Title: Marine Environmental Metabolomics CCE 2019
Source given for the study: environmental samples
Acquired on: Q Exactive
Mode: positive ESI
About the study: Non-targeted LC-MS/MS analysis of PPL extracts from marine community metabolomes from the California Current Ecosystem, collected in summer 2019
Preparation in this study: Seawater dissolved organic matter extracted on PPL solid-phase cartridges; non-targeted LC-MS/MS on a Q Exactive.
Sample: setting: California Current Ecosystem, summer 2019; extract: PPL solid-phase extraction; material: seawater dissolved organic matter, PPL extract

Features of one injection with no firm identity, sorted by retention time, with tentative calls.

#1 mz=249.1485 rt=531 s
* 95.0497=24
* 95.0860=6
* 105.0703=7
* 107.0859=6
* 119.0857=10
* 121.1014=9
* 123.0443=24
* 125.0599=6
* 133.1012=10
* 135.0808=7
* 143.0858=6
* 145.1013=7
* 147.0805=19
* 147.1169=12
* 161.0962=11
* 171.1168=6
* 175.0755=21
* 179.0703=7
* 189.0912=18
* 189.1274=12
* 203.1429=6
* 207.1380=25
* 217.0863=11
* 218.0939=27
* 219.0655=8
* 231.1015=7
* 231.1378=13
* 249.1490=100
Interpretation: Ion formula C15H21O3+; adduct and structure open. Estimated probability 1.00.
Peak formulas, by exact mass: 95.0497 = C6H7O+; 95.0860 = C7H11+; 105.0703 = C8H9+; 107.0859 = C8H11+; 119.0857 = C9H11+; 121.1014 = C9H13+; 123.0443 = C7H7O2+; 125.0599 = C7H9O2+; 135.0808 = C9H11O+; 143.0858 = C11H11+; 145.1013 = C11H13+; 147.0805 = C10H11O+; 147.1169 = C11H15+; 161.0962 = C11H13O+ (loss of C4H8O2); 171.1168 = C13H15+ (loss of C2H6O3); 175.0755 = C11H11O2+ (loss of C4H10O); 179.0703 = C10H11O3+ (loss of C5H10); 189.0912 = C12H13O2+ (loss of C3H8O); 189.1274 = C13H17O+ (loss of C2H4O2); 203.1429 = C14H19O+ (loss of CH2O2); 207.1380 = C13H19O2+ (loss of C2H2O); 231.1378 = C15H19O2+ (loss of H2O); 249.1490 = C15H21O3+ precursor

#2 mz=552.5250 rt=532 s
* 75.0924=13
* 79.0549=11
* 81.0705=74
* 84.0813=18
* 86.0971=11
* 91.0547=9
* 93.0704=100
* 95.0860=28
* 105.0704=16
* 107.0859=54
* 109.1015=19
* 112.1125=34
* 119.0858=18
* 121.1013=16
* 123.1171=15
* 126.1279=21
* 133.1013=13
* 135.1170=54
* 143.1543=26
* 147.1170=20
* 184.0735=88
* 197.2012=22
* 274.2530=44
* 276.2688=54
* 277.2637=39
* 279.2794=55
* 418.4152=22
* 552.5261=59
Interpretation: Small ions: 147.1170 C11H15+, 143.1543 C8H19N2+, 135.1170 C10H15+, 126.1279 C8H16N+, 123.1171 C9H15+, 121.1013 C9H13+, 119.0858 C9H11+, 112.1125 C7H14N+, 109.1015 C8H13+, 107.0859 C8H11+, 105.0704 C8H9+, 95.0860 C7H11+, 93.0704 C7H9+, 91.0547 C7H7+, 86.0971 C5H12N+, 84.0813 C5H10N+, 81.0705 C6H9+, 79.0549 C6H7+. No confident formula. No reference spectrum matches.

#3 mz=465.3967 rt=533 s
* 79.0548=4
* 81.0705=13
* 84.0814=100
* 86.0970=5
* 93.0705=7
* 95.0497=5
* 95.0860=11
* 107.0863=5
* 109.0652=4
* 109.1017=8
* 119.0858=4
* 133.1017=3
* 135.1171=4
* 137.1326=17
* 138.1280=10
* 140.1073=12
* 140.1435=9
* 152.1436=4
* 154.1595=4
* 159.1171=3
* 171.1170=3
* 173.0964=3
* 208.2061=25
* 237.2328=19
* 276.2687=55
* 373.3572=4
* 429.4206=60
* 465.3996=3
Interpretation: Precursor loses HCl to 429.4206. Small ions: 140.1435 C9H18N+, 140.1073 C8H14NO+, 138.1280 C9H16N+, 137.1326 C10H17+, 109.1017 C8H13+, 107.0863 C8H11+, 95.0860 C7H11+, 93.0705 C7H9+, 86.0970 C5H12N+, 84.0814 C5H10N+, 81.0705 C6H9+. No confident formula. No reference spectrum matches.

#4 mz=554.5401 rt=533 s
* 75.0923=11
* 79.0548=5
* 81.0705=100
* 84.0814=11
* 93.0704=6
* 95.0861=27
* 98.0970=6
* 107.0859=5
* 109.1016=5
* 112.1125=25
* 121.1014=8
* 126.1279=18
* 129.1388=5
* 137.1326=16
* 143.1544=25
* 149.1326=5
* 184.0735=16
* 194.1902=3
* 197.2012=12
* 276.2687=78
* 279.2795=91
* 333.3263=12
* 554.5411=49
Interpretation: Ion formula probably C37H68N3+. Estimated probability 0.57.
Peak formulas, by exact mass: 75.0923 = C3H11N2+; 79.0548 = C6H7+; 81.0705 = C6H9+; 84.0814 = C5H10N+; 93.0704 = C7H9+; 95.0861 = C7H11+; 98.0970 = C6H12N+; 107.0859 = C8H11+; 109.1016 = C8H13+; 112.1125 = C7H14N+; 121.1014 = C9H13+; 126.1279 = C8H16N+; 129.1388 = C7H17N2+; 137.1326 = C10H17+; 143.1544 = C8H19N2+; 149.1326 = C11H17+; 197.2012 = C12H25N2+; 276.2687 = C19H34N+; 279.2795 = C18H35N2+; 554.5411 = C37H68N3+ precursor

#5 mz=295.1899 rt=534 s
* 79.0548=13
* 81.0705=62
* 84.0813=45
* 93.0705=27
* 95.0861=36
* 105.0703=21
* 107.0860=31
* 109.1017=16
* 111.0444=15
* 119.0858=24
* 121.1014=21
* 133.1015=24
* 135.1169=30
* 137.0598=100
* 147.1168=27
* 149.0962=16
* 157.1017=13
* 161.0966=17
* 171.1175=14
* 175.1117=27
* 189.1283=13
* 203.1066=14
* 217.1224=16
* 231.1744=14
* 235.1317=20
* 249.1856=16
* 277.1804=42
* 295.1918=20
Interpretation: Precursor loses H2O to 277.1804, CH2O2 to 249.1856, CH2O2 + H2O to 231.1744. Small ions: 149.0962 C10H13O+, 147.1168 C11H15+, 135.1169 C10H15+, 121.1014 C9H13+, 119.0858 C9H11+, 111.0444 C6H7O2+, 109.1017 C8H13+, 107.0860 C8H11+, 105.0703 C8H9+, 95.0861 C7H11+, 93.0705 C7H9+, 84.0813 C5H10N+, 81.0705 C6H9+, 79.0548 C6H7+. No confident formula. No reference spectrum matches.

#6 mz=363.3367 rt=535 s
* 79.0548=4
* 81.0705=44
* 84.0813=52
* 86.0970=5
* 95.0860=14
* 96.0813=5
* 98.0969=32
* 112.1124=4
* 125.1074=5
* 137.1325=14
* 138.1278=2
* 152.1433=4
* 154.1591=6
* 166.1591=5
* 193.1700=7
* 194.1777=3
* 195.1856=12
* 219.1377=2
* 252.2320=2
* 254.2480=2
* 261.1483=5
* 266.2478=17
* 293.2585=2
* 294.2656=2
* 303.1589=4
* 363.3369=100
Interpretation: Ion formula probably C23H43N2O+. Estimated probability 0.59.
Peak formulas, by exact mass: 79.0548 = C6H7+; 81.0705 = C6H9+; 84.0813 = C5H10N+; 86.0970 = C5H12N+; 95.0860 = C7H11+; 96.0813 = C6H10N+; 98.0969 = C6H12N+; 112.1124 = C7H14N+; 125.1074 = C7H13N2+; 137.1325 = C10H17+; 152.1433 = C10H18N+; 154.1591 = C10H20N+; 166.1591 = C11H20N+; 193.1700 = C12H21N2+; 195.1856 = C12H23N2+; 254.2480 = C16H32NO+; 266.2478 = C17H32NO+ (loss of C6H11N); 363.3369 = C23H43N2O+ precursor

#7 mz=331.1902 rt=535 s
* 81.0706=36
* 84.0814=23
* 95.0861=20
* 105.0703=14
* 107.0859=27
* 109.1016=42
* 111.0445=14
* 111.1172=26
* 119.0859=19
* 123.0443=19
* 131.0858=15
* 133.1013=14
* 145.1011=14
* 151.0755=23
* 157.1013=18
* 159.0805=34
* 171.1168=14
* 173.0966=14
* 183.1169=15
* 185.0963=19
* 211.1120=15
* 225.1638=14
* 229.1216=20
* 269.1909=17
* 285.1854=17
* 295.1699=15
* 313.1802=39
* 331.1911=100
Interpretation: Precursor loses H2O to 313.1802, 2 H2O to 295.1699, CH2O2 to 285.1854. Small ions: 159.0805 C11H11O+, 157.1013 C12H13+, 145.1011 C11H13+, 131.0858 C10H11+, 123.0443 C7H7O2+, 119.0859 C9H11+, 111.1172 C8H15+, 111.0445 C6H7O2+, 109.1016 C8H13+, 107.0859 C8H11+, 105.0703 C8H9+, 95.0861 C7H11+, 84.0814 C5H10N+, 81.0706 C6H9+. No confident formula. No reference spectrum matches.

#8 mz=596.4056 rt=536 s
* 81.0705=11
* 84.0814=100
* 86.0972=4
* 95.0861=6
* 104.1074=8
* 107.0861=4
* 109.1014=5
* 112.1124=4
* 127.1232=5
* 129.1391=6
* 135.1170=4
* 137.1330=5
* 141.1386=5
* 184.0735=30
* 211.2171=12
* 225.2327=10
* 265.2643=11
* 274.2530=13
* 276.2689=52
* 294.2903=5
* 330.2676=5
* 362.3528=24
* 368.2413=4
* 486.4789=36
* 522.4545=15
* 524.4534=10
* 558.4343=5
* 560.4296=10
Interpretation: Small ions: 129.1391 C7H17N2+, 127.1232 C7H15N2+, 104.1074 C5H14NO+, 95.0861 C7H11+, 84.0814 C5H10N+, 81.0705 C6H9+. No confident formula. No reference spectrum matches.

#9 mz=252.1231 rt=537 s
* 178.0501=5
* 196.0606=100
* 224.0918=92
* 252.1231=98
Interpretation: Likely CCOC(=O)c1cc(C(=O)OCC)c(C)nc1C (C13H17NO4, [M+H]+). Likely class: Pyridines and derivatives. Estimated probability 0.73.
Peak formulas, by exact mass: 178.0501 = C9H8NO3+ (loss of C4H10O); 196.0606 = C9H10NO4+ (loss of C4H8); 224.0918 = C11H14NO4+ (loss of C2H4); 252.1231 = C13H18NO4+ precursor
Chance of each structure for C13H17NO4 [M+H]+: CCOC(=O)c1cc(C(=O)OCC)c(C)nc1C 0.73; diethyl 2-ethylpyridine-3,5-dicarboxylate, CCOC(=O)c1cnc(CC)c(C(=O)OCC)c1 0.08; something else 0.19

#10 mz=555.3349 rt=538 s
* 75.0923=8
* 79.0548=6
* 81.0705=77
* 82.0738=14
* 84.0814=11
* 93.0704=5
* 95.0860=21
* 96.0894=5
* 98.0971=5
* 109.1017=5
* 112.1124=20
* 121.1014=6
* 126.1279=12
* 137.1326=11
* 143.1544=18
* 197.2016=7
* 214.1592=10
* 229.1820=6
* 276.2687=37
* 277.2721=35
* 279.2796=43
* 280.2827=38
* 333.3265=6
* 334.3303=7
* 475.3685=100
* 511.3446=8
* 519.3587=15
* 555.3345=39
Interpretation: Precursor loses HCl to 519.3587. Small ions: 143.1544 C8H19N2+, 137.1326 C10H17+, 126.1279 C8H16N+, 121.1014 C9H13+, 112.1124 C7H14N+, 109.1017 C8H13+, 98.0971 C6H12N+, 95.0860 C7H11+, 93.0704 C7H9+, 84.0814 C5H10N+, 81.0705 C6H9+, 79.0548 C6H7+, 75.0923 C3H11N2+. No confident formula. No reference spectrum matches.

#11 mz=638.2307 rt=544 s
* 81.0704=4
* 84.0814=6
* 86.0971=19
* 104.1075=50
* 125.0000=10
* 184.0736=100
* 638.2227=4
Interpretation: Small ions: 104.1075 C5H14NO+, 86.0971 C5H12N+, 84.0814 C5H10N+. Tentative formulas, best first: C37H37NO7P+ (score 0.08, explains 92%). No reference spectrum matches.

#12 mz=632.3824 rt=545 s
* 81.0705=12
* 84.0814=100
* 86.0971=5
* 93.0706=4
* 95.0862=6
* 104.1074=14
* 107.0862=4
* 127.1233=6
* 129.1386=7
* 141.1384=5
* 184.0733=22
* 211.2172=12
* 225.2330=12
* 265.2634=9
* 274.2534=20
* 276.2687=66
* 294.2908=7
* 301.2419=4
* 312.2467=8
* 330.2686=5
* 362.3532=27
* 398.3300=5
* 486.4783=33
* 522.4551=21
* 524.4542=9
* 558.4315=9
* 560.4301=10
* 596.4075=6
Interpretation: Small ions: 129.1386 C7H17N2+, 127.1233 C7H15N2+, 104.1074 C5H14NO+, 95.0862 C7H11+, 84.0814 C5H10N+, 81.0705 C6H9+. No confident formula. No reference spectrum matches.

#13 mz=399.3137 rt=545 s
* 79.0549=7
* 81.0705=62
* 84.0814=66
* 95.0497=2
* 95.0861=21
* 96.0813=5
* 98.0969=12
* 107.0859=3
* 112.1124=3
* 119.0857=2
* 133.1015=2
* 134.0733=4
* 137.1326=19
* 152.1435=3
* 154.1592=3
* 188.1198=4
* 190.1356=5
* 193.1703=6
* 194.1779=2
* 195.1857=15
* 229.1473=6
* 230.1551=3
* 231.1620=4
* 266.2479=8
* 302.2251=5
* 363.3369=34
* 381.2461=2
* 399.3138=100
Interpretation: Precursor loses HCl to 363.3369. Small ions: 137.1326 C10H17+, 98.0969 C6H12N+, 96.0813 C6H10N+, 95.0861 C7H11+, 84.0814 C5H10N+, 81.0705 C6H9+, 79.0549 C6H7+. No confident formula. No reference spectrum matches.

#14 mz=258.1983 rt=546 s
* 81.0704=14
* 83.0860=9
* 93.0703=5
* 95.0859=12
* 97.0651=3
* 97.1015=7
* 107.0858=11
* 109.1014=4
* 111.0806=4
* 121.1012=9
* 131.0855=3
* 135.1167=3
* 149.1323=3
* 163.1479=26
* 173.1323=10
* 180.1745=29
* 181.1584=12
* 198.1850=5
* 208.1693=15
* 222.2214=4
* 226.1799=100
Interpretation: Small ions: 121.1012 C9H13+, 107.0858 C8H11+, 97.1015 C7H13+, 95.0859 C7H11+, 93.0703 C7H9+, 83.0860 C6H11+, 81.0704 C6H9+. No confident formula. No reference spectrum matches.

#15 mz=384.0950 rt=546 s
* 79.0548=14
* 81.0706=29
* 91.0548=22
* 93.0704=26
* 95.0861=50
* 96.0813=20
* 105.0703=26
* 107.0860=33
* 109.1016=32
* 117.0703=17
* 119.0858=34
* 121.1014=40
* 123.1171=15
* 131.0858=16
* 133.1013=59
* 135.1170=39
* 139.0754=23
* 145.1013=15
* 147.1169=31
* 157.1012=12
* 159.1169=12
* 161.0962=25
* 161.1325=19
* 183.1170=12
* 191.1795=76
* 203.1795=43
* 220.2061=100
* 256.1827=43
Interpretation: Small ions: 161.1325 C12H17+, 161.0962 C11H13O+, 159.1169 C12H15+, 157.1012 C12H13+, 147.1169 C11H15+, 145.1013 C11H13+, 135.1170 C10H15+, 131.0858 C10H11+, 123.1171 C9H15+, 121.1014 C9H13+, 119.0858 C9H11+, 117.0703 C9H9+, 109.1016 C8H13+, 107.0860 C8H11+, 105.0703 C8H9+, 96.0813 C6H10N+, 95.0861 C7H11+, 93.0704 C7H9+, 91.0548 C7H7+, 81.0706 C6H9+, 79.0548 C6H7+. No confident formula. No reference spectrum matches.

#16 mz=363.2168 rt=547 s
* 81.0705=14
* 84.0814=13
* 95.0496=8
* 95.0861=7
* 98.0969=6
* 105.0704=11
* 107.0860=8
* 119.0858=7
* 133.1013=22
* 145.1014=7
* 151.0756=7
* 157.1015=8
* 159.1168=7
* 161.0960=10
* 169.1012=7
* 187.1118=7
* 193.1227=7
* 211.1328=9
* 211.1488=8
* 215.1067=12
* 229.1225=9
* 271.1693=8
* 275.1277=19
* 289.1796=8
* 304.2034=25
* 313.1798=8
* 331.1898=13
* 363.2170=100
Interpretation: Small ions: 169.1012 C13H13+, 157.1015 C12H13+, 145.1014 C11H13+, 119.0858 C9H11+, 107.0860 C8H11+, 105.0704 C8H9+, 98.0969 C6H12N+, 95.0861 C7H11+, 95.0496 C6H7O+, 84.0814 C5H10N+, 81.0705 C6H9+. No confident formula. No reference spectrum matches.

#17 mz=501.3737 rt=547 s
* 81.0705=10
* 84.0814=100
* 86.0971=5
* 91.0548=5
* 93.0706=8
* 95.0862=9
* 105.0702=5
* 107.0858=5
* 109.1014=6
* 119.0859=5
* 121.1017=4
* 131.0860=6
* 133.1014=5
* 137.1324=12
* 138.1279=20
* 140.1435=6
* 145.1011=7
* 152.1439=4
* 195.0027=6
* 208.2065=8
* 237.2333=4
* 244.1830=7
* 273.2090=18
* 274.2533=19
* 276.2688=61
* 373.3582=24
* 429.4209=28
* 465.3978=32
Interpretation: Precursor loses HCl to 465.3978. Small ions: 140.1435 C9H18N+, 138.1279 C9H16N+, 137.1324 C10H17+, 131.0860 C10H11+, 109.1014 C8H13+, 107.0858 C8H11+, 105.0702 C8H9+, 95.0862 C7H11+, 93.0706 C7H9+, 91.0548 C7H7+, 86.0971 C5H12N+, 84.0814 C5H10N+, 81.0705 C6H9+. No confident formula. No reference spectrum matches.

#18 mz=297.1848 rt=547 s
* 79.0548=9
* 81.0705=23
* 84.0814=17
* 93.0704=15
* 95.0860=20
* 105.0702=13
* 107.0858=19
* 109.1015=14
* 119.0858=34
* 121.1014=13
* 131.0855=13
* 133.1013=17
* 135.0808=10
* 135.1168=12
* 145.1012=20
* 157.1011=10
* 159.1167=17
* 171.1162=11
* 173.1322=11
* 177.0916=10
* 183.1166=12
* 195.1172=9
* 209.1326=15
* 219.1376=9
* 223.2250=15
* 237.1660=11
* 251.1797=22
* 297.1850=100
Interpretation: Precursor loses CH2O2 to 251.1797, C6H6 to 219.1376. Small ions: 145.1012 C11H13+, 135.1168 C10H15+, 135.0808 C9H11O+, 131.0855 C10H11+, 121.1014 C9H13+, 119.0858 C9H11+, 109.1015 C8H13+, 107.0858 C8H11+, 105.0702 C8H9+, 95.0860 C7H11+, 93.0704 C7H9+, 84.0814 C5H10N+, 81.0705 C6H9+, 79.0548 C6H7+. No confident formula. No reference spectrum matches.

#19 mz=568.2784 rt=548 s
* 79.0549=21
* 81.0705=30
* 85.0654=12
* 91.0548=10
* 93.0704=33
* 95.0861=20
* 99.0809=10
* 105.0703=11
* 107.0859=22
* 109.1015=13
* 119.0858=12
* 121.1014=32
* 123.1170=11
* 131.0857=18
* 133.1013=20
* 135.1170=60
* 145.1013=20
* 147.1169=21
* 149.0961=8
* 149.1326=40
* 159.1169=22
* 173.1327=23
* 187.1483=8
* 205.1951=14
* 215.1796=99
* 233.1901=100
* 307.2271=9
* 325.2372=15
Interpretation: A weak lead: SQMG 16:3, C25H42O11S, [M+NH4]+. Estimated probability 0.73.
Peak formulas, by exact mass: 79.0549 = C6H7+; 81.0705 = C6H9+; 85.0654 = C5H9O+; 91.0548 = C7H7+; 93.0704 = C7H9+; 95.0861 = C7H11+; 99.0809 = C6H11O+; 105.0703 = C8H9+; 107.0859 = C8H11+; 109.1015 = C8H13+; 119.0858 = C9H11+; 121.1014 = C9H13+; 123.1170 = C9H15+; 131.0857 = C10H11+; 135.1170 = C10H15+; 145.1013 = C11H13+; 147.1169 = C11H15+; 149.0961 = C10H13O+; 149.1326 = C11H17+; 159.1169 = C12H15+; 173.1327 = C13H17+; 187.1483 = C14H19+; 205.1951 = C15H25+; 215.1796 = C16H23+; 233.1901 = C16H25O+; 307.2271 = C19H31O3+
